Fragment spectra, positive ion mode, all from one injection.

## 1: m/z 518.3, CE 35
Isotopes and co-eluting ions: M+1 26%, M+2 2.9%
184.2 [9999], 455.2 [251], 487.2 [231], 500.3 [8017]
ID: The ion is C26H49NO7P+. This scan alone may not settle the call. (p = 0.95). Elutes at 2276 s.

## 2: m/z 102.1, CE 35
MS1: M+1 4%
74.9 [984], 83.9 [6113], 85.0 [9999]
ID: Ion formula probably C5H12NO+. This scan alone may not settle the call. Elutes at 2284 s.

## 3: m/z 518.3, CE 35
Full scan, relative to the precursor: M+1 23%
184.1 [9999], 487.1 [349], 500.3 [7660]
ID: Ion formula probably C26H49NO7P+. Elutes at 2295 s.

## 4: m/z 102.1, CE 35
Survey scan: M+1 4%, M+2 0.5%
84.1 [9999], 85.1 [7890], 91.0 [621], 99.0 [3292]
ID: Ion formula probably C5H12NO+. This scan alone may not settle the call. Elutes at 2297 s.

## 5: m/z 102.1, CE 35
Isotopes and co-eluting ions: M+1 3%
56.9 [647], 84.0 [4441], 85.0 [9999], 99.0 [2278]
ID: Ion formula probably C5H12NO+. This scan alone may not settle the call. Elutes at 2304 s.

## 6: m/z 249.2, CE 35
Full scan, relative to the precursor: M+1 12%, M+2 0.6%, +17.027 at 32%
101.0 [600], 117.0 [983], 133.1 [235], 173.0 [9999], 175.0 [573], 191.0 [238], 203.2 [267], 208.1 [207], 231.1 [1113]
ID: Likely inorganic or metal-containing ion. This scan alone may not settle the call. (p = 0.78). Elutes at 2306 s.

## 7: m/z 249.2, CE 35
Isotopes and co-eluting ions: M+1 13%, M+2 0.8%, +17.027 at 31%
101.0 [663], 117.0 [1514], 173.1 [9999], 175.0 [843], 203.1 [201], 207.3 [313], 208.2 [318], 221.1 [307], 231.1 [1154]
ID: Likely inorganic or metal-containing ion. This scan alone may not settle the call. (p = 0.78). Elutes at 2309 s.

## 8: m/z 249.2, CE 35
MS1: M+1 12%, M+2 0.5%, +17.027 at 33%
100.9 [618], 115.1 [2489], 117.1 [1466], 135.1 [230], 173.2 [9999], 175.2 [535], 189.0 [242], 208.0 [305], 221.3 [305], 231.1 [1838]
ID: Likely inorganic or metal-containing ion. This scan alone may not settle the call. (p = 0.78). Elutes at 2312 s.

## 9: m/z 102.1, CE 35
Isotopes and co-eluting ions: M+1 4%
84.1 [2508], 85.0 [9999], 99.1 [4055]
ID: Ion formula probably C5H12NO+. Elutes at 2314 s.

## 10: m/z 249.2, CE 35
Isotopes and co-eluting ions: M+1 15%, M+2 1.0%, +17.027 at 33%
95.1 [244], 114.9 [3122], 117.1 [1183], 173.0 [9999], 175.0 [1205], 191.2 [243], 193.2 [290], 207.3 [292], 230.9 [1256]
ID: Likely inorganic or metal-containing ion. This scan alone may not settle the call. (p = 0.78). Elutes at 2315 s.

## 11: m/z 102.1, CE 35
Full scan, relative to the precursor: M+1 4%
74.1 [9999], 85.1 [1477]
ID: Ion formula probably C5H12NO+. This scan alone may not settle the call. (p = 0.87). Elutes at 2317 s.

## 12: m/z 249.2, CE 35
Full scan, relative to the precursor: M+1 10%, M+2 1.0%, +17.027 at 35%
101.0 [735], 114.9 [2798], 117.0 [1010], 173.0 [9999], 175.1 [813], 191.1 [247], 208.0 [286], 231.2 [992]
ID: Likely inorganic or metal-containing ion. (p = 0.80). Elutes at 2317 s.

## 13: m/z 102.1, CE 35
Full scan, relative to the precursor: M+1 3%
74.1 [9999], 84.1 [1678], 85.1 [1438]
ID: Ion formula probably C5H12NO+. Elutes at 2320 s.

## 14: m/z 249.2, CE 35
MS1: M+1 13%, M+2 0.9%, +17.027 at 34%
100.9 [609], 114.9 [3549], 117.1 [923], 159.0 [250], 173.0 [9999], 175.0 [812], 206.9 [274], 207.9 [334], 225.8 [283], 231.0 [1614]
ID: Likely inorganic or metal-containing ion. This scan alone may not settle the call. (p = 0.78). Elutes at 2320 s.

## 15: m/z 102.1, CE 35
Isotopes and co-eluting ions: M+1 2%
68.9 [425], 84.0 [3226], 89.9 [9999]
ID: The ion is C5H12NO+. This scan alone may not settle the call. Elutes at 2323 s.

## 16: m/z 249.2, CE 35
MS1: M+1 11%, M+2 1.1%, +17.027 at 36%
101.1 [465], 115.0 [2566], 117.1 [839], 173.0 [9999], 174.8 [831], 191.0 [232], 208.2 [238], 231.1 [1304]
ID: Likely inorganic or metal-containing ion. This scan alone may not settle the call. (p = 0.78). Elutes at 2323 s.

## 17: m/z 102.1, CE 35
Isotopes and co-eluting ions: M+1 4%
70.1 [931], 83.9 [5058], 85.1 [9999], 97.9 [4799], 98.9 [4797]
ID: Ion formula probably C5H12NO+. This scan alone may not settle the call. Elutes at 2325 s.

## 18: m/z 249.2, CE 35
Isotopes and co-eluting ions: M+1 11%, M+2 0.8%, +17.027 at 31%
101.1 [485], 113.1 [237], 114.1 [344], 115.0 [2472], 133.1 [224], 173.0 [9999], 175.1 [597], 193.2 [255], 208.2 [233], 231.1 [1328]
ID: Likely inorganic or metal-containing ion. This scan alone may not settle the call. (p = 0.78). Elutes at 2326 s.

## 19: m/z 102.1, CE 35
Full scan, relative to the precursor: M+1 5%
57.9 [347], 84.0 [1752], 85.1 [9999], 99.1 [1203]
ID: Ion formula probably C5H12NO+. Elutes at 2328 s.

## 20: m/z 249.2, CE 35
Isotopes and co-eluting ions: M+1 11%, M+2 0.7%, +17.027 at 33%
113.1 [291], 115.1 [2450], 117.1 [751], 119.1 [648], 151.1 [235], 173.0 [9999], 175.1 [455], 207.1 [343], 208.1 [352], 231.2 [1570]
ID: Likely inorganic or metal-containing ion. This scan alone may not settle the call. (p = 0.78). Elutes at 2329 s.

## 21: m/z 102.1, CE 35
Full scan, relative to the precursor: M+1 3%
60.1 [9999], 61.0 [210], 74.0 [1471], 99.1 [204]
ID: Ion formula probably C5H12NO+. (p = 0.68). Elutes at 2337 s.

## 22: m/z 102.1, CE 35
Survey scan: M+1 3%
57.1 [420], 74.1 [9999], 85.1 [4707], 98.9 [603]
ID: Ion formula probably C5H12NO+. (p = 0.78). Elutes at 2340 s.

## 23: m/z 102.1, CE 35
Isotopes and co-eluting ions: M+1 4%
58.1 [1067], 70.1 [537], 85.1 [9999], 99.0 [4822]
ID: Ion formula probably C5H12NO+. This scan alone may not settle the call. Elutes at 2342 s.

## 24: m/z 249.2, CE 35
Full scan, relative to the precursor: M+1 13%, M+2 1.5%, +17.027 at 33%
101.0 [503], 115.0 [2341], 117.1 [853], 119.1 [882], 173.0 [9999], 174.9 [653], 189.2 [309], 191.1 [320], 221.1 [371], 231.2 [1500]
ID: Likely inorganic or metal-containing ion. This scan alone may not settle the call. (p = 0.78). Elutes at 2354 s.

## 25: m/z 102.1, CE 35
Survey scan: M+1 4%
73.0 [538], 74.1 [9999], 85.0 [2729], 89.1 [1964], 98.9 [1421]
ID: Ion formula probably C5H12NO+. This scan alone may not settle the call. Elutes at 2356 s.

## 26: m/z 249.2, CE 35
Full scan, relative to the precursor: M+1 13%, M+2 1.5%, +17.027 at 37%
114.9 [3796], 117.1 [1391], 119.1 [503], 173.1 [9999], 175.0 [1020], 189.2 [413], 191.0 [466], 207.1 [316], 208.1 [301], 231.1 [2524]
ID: Likely inorganic or metal-containing ion. This scan alone may not settle the call. (p = 0.78). Elutes at 2357 s.

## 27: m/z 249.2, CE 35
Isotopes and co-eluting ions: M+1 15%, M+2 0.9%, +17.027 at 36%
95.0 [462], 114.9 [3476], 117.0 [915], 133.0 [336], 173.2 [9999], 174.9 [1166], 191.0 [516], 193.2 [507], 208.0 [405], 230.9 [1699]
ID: Likely inorganic or metal-containing ion. This scan alone may not settle the call. (p = 0.78). Elutes at 2360 s.

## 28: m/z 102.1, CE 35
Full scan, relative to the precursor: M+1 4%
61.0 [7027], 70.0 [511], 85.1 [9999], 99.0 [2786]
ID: Ion formula probably C5H12NO+. This scan alone may not settle the call. Elutes at 2361 s.

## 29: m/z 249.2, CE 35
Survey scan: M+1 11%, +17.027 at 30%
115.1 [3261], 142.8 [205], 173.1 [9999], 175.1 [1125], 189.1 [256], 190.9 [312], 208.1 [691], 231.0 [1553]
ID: Likely inorganic or metal-containing ion. This scan alone may not settle the call. (p = 0.78). Elutes at 2362 s.

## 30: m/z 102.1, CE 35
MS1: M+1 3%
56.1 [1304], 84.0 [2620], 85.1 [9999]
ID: Ion formula probably C5H12NO+. This scan alone may not settle the call. Elutes at 2364 s.

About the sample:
Listed for the study as a whole: Physcomitrium patens, blank sample
MS platform: LTQ-Orbitrap XL (Thermo Fisher Scientific)
Sample: strain: Gransden; organism: Physcomitrium patens; treatment: control; tissue: gametophore
Study: Physcomitrella patens metabolite analysis using stable isotopes
